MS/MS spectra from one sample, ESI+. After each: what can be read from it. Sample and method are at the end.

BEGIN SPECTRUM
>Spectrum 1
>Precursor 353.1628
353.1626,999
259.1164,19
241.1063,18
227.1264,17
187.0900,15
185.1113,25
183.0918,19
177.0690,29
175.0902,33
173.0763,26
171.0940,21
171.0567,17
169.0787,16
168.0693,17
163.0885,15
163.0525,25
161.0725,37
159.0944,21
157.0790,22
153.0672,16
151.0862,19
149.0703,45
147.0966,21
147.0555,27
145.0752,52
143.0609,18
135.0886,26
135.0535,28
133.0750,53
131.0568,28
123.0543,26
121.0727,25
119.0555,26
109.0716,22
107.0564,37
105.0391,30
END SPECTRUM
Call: Small ions: 151.0862 C8H11N2O+, 143.0609 C9H7N2+. Observed at 4.3 min.

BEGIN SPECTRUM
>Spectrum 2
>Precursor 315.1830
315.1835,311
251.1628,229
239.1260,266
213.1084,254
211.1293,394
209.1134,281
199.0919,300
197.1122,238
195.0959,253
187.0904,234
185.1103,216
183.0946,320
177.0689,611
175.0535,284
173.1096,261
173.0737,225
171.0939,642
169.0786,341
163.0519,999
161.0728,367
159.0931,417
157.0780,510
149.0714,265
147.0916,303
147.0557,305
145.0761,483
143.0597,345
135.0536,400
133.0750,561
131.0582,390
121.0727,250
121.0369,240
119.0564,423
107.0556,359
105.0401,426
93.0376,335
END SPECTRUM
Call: Small ions: 147.0916 C9H11N2+, 145.0761 C9H9N2+. Observed at 4.3 min.

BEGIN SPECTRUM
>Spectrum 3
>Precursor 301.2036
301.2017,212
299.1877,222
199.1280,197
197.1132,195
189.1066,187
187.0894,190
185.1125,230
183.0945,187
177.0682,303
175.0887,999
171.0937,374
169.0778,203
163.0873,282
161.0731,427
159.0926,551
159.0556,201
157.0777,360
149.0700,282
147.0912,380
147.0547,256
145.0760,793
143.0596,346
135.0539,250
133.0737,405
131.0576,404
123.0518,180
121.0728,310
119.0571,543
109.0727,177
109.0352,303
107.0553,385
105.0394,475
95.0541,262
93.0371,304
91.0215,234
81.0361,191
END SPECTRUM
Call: Small ions: 147.0912 C9H11N2+, 145.0760 C9H9N2+. Observed at 4.3 min.

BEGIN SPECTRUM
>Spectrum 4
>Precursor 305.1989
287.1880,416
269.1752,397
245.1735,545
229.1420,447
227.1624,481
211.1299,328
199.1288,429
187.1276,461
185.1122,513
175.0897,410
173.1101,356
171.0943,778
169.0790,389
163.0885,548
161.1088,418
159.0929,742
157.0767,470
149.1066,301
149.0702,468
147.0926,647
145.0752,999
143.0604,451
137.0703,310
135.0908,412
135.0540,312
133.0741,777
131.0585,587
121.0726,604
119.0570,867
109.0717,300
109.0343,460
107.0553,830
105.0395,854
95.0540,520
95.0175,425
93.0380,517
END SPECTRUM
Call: Precursor loses H2O to 287.1880. Small ions: 143.0604 C9H7N2+. Observed at 4.3 min.

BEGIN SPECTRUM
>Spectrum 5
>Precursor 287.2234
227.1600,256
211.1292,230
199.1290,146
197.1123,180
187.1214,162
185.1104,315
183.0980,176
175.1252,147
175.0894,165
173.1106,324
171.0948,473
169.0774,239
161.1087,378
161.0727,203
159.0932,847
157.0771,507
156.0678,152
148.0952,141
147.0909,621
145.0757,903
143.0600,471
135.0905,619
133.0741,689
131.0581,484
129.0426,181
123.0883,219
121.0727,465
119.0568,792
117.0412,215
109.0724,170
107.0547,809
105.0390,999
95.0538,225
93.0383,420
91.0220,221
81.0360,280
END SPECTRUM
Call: Small ions: 145.0757 C9H9N2+, 143.0600 C9H7N2+. Observed at 4.4 min.

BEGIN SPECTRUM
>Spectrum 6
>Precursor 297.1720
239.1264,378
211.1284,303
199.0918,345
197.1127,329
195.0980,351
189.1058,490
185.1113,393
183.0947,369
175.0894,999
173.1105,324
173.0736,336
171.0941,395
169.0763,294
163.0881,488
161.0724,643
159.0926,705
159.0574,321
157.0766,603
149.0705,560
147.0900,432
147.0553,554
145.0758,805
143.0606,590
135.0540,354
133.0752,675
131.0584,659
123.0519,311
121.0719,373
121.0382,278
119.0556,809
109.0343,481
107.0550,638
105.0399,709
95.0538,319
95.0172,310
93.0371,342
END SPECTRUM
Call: Small ions: 157.0766 C10H9N2+, 145.0758 C9H9N2+, 143.0606 C9H7N2+. Observed at 4.4 min.

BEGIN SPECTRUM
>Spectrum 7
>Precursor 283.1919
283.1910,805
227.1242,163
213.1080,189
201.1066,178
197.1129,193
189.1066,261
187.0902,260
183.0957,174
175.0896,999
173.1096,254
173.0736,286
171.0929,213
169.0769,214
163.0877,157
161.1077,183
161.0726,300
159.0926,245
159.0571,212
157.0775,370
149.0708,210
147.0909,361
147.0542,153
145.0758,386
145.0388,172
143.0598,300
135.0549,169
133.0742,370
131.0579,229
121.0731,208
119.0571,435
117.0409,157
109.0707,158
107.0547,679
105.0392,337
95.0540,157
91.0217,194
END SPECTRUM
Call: Small ions: 161.1077 C10H13N2+, 145.0758 C9H9N2+, 143.0598 C9H7N2+. Observed at 4.4 min.

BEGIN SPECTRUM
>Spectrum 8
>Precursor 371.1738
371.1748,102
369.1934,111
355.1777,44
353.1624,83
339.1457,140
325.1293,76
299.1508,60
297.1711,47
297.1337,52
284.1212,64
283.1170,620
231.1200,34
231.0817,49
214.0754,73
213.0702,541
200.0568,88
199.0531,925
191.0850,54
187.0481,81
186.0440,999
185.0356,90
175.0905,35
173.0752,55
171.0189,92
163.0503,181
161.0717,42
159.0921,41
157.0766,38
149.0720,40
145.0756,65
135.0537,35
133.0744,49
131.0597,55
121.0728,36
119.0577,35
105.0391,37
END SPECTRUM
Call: Precursor loses CH4O to 339.1457. Small ions: 145.0756 C9H9N2+. Observed at 4.4 min.

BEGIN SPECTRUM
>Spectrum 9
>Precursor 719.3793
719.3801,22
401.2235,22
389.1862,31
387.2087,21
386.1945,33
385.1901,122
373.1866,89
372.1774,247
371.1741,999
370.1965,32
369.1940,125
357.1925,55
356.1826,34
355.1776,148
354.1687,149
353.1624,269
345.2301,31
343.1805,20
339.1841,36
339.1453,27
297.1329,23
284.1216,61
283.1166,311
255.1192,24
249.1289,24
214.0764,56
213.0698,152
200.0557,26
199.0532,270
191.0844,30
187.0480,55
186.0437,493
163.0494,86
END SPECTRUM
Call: Candidate ion formulas, none certain: C34H59N2O12S+ 0.24. Observed at 4.5 min.

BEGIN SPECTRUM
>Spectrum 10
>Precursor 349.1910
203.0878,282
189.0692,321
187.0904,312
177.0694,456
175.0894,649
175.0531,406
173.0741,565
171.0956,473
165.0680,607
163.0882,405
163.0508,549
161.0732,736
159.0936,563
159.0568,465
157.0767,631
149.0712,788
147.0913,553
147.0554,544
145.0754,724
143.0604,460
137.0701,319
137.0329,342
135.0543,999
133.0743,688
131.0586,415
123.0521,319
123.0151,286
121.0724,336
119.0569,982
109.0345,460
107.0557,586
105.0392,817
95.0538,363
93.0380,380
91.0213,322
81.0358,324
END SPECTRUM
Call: Small ions: 147.0913 C9H11N2+, 143.0604 C9H7N2+. Observed at 4.5 min.

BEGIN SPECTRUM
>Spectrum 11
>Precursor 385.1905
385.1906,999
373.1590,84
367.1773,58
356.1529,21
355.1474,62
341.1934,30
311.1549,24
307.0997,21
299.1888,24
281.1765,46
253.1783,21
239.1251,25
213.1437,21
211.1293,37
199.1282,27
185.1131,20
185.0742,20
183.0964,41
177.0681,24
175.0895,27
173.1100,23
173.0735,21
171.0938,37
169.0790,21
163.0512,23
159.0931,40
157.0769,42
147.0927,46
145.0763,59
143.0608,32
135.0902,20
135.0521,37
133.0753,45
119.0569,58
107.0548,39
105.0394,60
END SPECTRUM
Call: Precursor loses C3H2O3 to 299.1888. Small ions: 145.0763 C9H9N2+, 143.0608 C9H7N2+. Observed at 4.5 min.

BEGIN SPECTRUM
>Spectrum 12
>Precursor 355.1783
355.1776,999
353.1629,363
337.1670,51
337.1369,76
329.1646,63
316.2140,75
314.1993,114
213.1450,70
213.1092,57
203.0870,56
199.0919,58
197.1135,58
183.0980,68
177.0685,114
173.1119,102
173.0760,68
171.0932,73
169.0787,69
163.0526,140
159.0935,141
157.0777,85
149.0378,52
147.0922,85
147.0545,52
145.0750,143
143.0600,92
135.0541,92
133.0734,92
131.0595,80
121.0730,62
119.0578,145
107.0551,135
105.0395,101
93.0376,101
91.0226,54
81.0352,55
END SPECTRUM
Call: Precursor loses H2O to 337.1670. Small ions: 147.0922 C9H11N2+, 143.0600 C9H7N2+. Observed at 4.6 min.

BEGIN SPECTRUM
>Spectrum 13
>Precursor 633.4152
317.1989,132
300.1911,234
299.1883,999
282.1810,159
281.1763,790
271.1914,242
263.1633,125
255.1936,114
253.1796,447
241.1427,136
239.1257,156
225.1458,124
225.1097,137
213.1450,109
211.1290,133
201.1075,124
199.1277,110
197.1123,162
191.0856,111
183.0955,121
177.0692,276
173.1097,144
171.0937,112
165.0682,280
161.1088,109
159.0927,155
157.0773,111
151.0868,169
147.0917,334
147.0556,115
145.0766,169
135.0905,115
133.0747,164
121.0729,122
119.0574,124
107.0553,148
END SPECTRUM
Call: Ion formula C40H57O6+; adduct and structure open. This ion alone may not settle the call. Observed at 4.6 min.

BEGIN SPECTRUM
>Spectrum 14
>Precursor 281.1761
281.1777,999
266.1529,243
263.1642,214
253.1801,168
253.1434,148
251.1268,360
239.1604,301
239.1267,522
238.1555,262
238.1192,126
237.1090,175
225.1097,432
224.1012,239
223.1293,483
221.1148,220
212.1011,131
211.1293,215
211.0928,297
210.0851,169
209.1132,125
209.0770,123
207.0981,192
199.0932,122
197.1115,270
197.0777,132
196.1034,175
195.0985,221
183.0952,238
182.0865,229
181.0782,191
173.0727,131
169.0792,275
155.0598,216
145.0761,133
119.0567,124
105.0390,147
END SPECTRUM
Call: Precursor loses H2O to 263.1642, CO to 253.1801, C2H4 to 253.1434. Small ions: 145.0761 C9H9N2+. Observed at 4.6 min.

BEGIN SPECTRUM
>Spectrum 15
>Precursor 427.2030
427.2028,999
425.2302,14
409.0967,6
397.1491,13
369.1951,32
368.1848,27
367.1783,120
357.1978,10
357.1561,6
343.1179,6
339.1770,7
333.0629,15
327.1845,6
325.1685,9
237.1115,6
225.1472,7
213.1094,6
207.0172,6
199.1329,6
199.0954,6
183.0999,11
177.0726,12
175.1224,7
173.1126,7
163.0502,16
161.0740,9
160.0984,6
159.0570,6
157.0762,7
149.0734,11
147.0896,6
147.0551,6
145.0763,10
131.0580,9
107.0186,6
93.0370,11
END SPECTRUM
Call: Small ions: 157.0762 C10H9N2+, 145.0763 C9H9N2+. Observed at 4.6 min.

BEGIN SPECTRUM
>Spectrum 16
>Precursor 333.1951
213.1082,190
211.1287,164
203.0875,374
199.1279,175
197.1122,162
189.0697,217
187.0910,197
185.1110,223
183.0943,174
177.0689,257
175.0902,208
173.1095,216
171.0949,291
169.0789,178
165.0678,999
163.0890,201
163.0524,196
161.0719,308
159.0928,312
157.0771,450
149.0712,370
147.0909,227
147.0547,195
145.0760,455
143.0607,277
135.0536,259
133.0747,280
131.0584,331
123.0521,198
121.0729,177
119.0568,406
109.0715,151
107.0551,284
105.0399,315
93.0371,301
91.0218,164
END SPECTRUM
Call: Small ions: 145.0760 C9H9N2+, 143.0607 C9H7N2+. Observed at 4.7 min.

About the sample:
Organism: Sarcophyton glaucum
Instrument: maXis
Sample metadata: extract: dichloromethane-methanol (1:1); latitude and longitude as deposited: 7.54 N, 134.47 E; setting: West Channel; strain: S. glaucum clade D; material: soft coral crude extract; method: C18 reverse phase, ESI positive, maXis
Dataset: Sarcophyton coral samples from Palau
Keywords: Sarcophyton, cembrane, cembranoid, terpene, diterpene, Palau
